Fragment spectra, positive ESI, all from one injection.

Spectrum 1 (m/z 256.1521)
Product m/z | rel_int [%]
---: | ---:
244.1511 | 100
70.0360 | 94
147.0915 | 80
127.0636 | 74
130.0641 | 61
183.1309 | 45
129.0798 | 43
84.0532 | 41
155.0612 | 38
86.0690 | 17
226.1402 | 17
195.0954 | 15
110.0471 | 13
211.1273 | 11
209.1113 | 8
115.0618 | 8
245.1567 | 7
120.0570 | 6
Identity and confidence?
Losses from the precursor: CH2O to 226.1402. By mass alone: 147.0915 C9H11N2+. It comes off at 49 s.

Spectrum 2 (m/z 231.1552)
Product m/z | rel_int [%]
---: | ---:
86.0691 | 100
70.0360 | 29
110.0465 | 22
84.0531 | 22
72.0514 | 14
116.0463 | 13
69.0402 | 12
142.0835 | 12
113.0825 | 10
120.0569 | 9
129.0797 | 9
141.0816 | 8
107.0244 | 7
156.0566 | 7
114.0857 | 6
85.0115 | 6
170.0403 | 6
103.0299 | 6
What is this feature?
By mass alone: 113.0825 C4H9N4+. It comes off at 42 s.

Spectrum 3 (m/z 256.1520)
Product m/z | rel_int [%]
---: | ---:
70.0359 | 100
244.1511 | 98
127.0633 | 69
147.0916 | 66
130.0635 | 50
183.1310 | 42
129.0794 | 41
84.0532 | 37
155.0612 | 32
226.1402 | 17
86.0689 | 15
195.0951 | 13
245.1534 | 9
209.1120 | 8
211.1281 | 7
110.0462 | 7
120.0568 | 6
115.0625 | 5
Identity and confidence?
Losses from the precursor: CH2O to 226.1402. By mass alone: 147.0916 C9H11N2+. It comes off at 52 s.

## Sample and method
Organism or sample type: Roseomonas sp.
Instrument: impact HD
Study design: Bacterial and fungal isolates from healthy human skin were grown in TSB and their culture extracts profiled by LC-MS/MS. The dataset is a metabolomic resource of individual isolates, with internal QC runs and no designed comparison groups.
Setting: human skin isolate
Material: culture extract of skin isolate
Medium: TSB
Extract: SPE HLB, 100% MeOH elution
Title: Human Skin Microbiome Isolates
